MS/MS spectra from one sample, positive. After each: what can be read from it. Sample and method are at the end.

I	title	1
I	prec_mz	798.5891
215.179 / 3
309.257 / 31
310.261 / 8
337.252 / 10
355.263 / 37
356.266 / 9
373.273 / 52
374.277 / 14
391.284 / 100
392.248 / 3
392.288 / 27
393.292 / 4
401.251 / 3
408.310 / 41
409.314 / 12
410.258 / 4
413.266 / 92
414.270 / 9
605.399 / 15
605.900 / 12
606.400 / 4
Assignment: Tentative composition C48H80NO8+. Another ion of the same compound would help confirm this. tR 310 s.
Peaks: 309.257 C23H33+; 337.252 C24H33O+; 355.263 C24H35O2+; 373.273 C24H37O3+; 391.284 C24H39O4+; 408.310 C24H42NO4+; 413.266 C26H37O4+; 605.399 C35H57O8+ loss of C13H23N

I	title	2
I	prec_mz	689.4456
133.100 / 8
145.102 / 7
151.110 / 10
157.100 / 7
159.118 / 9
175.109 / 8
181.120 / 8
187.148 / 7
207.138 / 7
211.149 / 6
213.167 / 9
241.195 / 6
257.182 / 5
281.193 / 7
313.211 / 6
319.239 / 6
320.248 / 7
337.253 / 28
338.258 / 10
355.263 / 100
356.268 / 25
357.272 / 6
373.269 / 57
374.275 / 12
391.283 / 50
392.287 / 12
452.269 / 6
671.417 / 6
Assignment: Candidate ion formulas, none certain: C36H65O12+ (92% of fragment height). tR 302 s.

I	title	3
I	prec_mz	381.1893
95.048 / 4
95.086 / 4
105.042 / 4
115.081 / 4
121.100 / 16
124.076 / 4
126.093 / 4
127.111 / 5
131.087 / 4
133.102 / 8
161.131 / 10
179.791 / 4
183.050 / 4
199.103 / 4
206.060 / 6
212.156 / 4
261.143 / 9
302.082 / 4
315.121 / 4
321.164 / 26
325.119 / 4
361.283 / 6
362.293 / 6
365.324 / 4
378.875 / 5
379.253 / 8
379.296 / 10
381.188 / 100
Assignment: Composition C18H30NaO7+; not identified further. This scan alone may not settle the call. tR 286 s.

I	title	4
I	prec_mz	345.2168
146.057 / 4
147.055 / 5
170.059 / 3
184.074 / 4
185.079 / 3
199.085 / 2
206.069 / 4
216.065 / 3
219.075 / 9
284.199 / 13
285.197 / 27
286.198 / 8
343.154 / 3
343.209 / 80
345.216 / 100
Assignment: Tentative composition C20H29N2O3+. This scan alone may not settle the call. tR 297 s.

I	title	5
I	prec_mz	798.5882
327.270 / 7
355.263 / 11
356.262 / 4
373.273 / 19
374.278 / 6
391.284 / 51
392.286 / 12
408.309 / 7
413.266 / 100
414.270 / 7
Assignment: Tentative composition C48H80NO8+. Another ion of the same compound would help confirm this. tR 301 s.
Peaks: 327.270 C23H35O+; 355.263 C24H35O2+; 373.273 C24H37O3+; 391.284 C24H39O4+; 408.309 C24H42NO4+; 413.266 C26H37O4+

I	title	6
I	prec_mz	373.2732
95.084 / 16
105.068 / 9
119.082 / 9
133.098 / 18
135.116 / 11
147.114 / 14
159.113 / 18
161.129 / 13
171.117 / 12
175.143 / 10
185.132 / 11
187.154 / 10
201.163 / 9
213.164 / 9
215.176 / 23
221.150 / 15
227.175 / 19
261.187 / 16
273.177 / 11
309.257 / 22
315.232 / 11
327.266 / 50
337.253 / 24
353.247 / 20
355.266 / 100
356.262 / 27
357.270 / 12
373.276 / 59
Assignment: Composition C24H37O3+; not identified further. Possibly formed in the source. tR 301 s.

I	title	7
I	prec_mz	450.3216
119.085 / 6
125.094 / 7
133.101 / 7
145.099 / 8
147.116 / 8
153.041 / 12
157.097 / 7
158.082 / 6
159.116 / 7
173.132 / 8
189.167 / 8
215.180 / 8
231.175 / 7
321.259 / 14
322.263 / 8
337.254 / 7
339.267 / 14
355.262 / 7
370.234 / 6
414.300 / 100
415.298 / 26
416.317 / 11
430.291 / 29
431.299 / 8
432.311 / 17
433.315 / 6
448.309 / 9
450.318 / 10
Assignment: [M+H]+ of C26H43NO5; probably glycodeoxycholic acid, CC(CCC(=O)NCC(=O)O)C1CCC2C3CCC4CC(O)CCC4(C)C3CC(O)C12C or a near isomer. Class: Steroids and steroid derivatives. tR 296 s.
Peaks: 119.085 C9H11+; 125.094 C8H13O+; 133.101 C10H13+; 145.099 C11H13+; 147.116 C11H15+; 159.116 C12H15+; 173.132 C13H17+; 215.180 C16H23+; 231.175 C16H23O+; 337.254 C24H33O+ loss of C2H11NO4; 339.267 C24H35O+ loss of C2H9NO4; 355.262 C24H35O2+ loss of C2H9NO3; 370.234 C23H32NO3+ loss of C3H12O2; 414.300 C26H40NO3+ loss of 2 H2O; 432.311 C26H42NO4+ loss of H2O; 450.318 C26H44NO5+ (precursor)
Possible structures for C26H43NO5 [M+H]+ (probability): glycodeoxycholic acid, CC(CCC(=O)NCC(=O)O)C1CCC2C3CCC4CC(O)CCC4(C)C3CC(O)C12C: 48%; Glycoursodeoxycholic acid, CC(CCC(=O)NCC(=O)O)C1CCC2C3C(O)CC4CC(O)CCC4(C)C3CCC12C: 3%; not listed: 49%

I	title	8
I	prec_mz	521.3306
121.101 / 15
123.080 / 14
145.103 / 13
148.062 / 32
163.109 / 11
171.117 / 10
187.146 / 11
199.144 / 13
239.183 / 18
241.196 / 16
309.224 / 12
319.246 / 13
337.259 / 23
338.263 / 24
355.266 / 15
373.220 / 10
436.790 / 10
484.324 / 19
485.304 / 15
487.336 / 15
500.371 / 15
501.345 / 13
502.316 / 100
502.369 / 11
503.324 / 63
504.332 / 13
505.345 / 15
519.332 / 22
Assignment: Tentative composition C27H45N4O6+. tR 288 s.
Peaks: 121.101 C9H13+; 123.080 C8H11O+; 171.117 C13H15+; 187.146 C14H19+; 199.144 C10H19N2O2+; 239.183 C12H23N4O+; 241.196 C18H25+; 355.266 C18H35N4O3+ loss of C9H10O3; 373.220 C20H29N4O3+ loss of C7H16O3; 485.304 C27H41N4O4+ loss of 2 H2O; 503.324 C27H43N4O5+ loss of H2O
Possible structures for C27H44N4O6 [M+H]+ (probability): Glidobactin A, CCCCCCCC=CC=CC(=O)NC(C(=O)NC1CC(O)CCN=C(O)C=CC(C)N=C1O)C(C)O: 43%; not listed: 57%

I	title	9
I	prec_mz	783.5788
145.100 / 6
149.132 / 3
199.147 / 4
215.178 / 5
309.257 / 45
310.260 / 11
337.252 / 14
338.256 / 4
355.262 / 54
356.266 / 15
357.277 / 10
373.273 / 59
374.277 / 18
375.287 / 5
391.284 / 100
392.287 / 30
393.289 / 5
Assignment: Tentative composition C48H79O8+. This scan alone may not settle the call. tR 309 s.
Peaks: 145.100 C11H13+; 215.178 C16H23+; 309.257 C23H33+; 337.252 C24H33O+; 355.262 C24H35O2+; 357.277 C24H37O2+; 373.273 C24H37O3+; 375.287 C24H39O3+; 391.284 C24H39O4+
Possible structures for C48H78O8 [M+H]+ (probability): CC(CCC(=O)O)C1CCC2C3C(O)CC4CC(OC(=O)CCC(C)C5CCC6C7C(O)CC8CC(O)CCC8(C)C7CC(O)C56C)CCC4(C)C3CCC12C: 24%; CC(CCC(=O)OC1CCC2(C)C(C1)CC(O)C1C2CC(O)C2(C)C(C(C)CCC(=O)O)CCC12)C1CCC2C3CCC4CC(O)CCC4(C)C3CC(O)C12C: 6%; CC(CCC(=O)OC1CCC2(C)C(C1)CC(O)C1C2CC(O)C2(C)C(C(C)CCC(=O)O)CCC12)C1CCC2C3C(O)CC4CC(O)CCC4(C)C3CCC12C: 5%; not listed: 65%

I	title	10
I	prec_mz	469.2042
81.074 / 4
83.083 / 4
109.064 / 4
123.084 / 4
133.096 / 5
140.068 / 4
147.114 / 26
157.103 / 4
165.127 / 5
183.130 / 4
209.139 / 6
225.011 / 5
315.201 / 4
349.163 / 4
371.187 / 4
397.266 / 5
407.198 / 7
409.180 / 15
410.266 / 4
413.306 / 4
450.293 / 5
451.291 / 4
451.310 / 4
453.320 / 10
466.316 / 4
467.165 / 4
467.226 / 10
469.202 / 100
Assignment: Tentative composition C21H34NaO10+. This scan alone may not settle the call. tR 298 s.

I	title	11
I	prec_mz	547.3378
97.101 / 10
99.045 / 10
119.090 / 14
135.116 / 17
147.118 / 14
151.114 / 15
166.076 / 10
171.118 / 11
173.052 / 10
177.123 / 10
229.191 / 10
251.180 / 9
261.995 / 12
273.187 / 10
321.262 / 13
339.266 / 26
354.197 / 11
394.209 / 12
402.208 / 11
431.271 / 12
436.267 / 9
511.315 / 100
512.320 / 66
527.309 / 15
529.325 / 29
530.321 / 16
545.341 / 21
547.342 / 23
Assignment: Precursor loses H2O to 529.325, 2 H2O to 511.315. By mass alone: 99.045 C5H7O2+, 97.101 C7H13+. tR 299 s.

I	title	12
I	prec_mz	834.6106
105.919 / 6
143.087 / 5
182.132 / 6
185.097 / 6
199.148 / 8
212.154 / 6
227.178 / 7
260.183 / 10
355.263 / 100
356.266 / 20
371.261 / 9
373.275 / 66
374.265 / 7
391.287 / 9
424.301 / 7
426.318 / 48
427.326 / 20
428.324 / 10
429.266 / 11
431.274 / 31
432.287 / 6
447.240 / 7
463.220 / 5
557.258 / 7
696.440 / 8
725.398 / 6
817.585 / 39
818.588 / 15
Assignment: Tentative composition C48H84NO10+. tR 287 s.
Peaks: 199.148 C15H19+; 227.178 C17H23+; 260.183 C13H26NO4+; 355.263 C24H35O2+; 374.265 C23H36NO3+; 429.266 C19H41O10+; 432.287 C29H38NO2+; 817.585 C48H81O10+ loss of NH3

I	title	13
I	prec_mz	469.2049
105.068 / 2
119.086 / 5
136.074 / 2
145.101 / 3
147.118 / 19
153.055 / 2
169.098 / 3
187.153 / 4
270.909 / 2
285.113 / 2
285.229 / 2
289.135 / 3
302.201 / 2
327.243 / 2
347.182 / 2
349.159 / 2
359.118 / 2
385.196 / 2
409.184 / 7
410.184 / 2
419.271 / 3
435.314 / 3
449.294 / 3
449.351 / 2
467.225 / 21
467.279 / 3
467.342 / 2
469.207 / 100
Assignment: Tentative composition C21H34NaO10+. This scan alone may not settle the call. tR 298 s.

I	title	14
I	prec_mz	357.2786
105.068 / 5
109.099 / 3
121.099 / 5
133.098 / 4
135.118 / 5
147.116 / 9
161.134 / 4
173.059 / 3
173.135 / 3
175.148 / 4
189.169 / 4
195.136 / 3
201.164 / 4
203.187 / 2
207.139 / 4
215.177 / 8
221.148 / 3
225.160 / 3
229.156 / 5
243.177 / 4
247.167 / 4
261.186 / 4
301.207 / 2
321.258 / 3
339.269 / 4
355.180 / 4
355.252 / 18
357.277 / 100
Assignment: Tentative composition C24H37O2+. tR 291 s.

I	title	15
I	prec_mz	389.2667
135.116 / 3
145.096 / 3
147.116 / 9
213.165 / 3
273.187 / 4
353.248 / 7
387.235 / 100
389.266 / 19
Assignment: Composition C24H37O4+; not identified further. This scan alone may not settle the call. Much of the strong signal is not assigned to this ion. tR 298 s.

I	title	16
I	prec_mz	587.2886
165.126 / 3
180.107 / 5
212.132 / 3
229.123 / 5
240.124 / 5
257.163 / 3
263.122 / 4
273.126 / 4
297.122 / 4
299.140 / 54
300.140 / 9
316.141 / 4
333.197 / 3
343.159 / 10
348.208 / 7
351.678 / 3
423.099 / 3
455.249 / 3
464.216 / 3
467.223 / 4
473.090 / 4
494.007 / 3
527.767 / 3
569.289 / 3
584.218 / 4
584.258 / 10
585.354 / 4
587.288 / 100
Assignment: Tentative composition C33H39N4O6+. This scan alone may not settle the call. tR 290 s.
Peaks: 165.126 C11H17O+; 229.123 C15H17O2+; 257.163 C16H21N2O+; 263.122 C10H19N2O6+; 273.126 C20H17O+; 297.122 C17H17N2O3+; 316.141 C20H18N3O+; 343.159 C14H23N4O6+; 455.249 C26H35N2O5+ loss of C7H4N2O; 587.288 C33H39N4O6+ (precursor)

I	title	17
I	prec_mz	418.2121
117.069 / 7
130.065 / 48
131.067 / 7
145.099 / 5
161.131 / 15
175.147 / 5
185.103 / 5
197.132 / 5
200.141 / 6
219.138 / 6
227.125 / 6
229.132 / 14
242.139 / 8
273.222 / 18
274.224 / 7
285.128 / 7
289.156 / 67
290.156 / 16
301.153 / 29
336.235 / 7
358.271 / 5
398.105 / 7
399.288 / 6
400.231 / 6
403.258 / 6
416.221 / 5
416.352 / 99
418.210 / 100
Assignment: C25H28N3O3+; most likely C25H27N3O3 as [M+H]+. No structure assigned. This scan alone may not settle the call. tR 298 s.
Peaks: 117.069 C9H9+; 130.065 C9H8N+; 145.099 C11H13+; 161.131 C12H17+; 175.147 C13H19+; 197.132 C15H17+; 200.141 C14H18N+; 219.138 C14H19O2+ loss of C11H9N3O; 229.132 C14H17N2O+ loss of C11H11NO2; 285.128 C21H17O+ loss of C4H11N3O2; 301.153 C17H21N2O3+ loss of C8H7N; 418.210 C25H28N3O3+ (precursor)

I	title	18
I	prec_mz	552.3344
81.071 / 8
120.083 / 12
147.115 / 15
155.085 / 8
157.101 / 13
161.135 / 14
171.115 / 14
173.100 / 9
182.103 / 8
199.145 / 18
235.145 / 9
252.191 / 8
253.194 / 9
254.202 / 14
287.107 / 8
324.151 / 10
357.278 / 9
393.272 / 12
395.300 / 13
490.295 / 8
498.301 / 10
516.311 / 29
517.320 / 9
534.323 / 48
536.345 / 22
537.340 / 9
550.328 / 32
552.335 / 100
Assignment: C33H46NO6+; most likely C33H45NO6 as [M+H]+. No structure assigned. This scan alone may not settle the call. tR 291 s.
Peaks: 81.071 C6H9+; 147.115 C11H15+; 155.085 C12H11+; 157.101 C12H13+; 171.115 C13H15+; 182.103 C6H16NO5+; 199.145 C15H19+; 235.145 C18H19+; 253.194 C19H25+; 287.107 C20H15O2+; 357.278 C24H37O2+ loss of C9H9NO4; 393.272 C27H37O2+ loss of C6H9NO4; 490.295 C31H40NO4+ loss of C2H6O2; 498.301 C33H40NO3+ loss of 3 H2O; 516.311 C33H42NO4+ loss of 2 H2O; 534.323 C33H44NO5+ loss of H2O
Possible structures for C33H45NO6 [M+H]+ (probability): CC(CCC(=O)NC(Cc1ccc(O)cc1)C(=O)O)C1CCC2C3CCC4CC(=O)CCC4(C)C3CC(=O)C12C (in silico): 15%; not listed: 85%

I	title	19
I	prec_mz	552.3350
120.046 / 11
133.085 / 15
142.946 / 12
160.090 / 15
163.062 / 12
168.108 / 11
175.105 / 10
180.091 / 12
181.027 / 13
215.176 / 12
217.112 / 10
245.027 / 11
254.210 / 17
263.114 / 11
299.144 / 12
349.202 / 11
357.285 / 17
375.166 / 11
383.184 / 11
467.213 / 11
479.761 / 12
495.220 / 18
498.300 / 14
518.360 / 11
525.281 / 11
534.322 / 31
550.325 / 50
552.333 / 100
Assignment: Tentative composition C33H46NO6+. This scan alone may not settle the call. tR 288 s.

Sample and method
Source: Homo sapiens
Mass spectrometer: maXis
Study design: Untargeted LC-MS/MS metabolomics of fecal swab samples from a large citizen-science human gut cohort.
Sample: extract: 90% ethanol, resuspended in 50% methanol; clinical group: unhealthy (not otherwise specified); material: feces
Data set: AmericanGut3K dataset
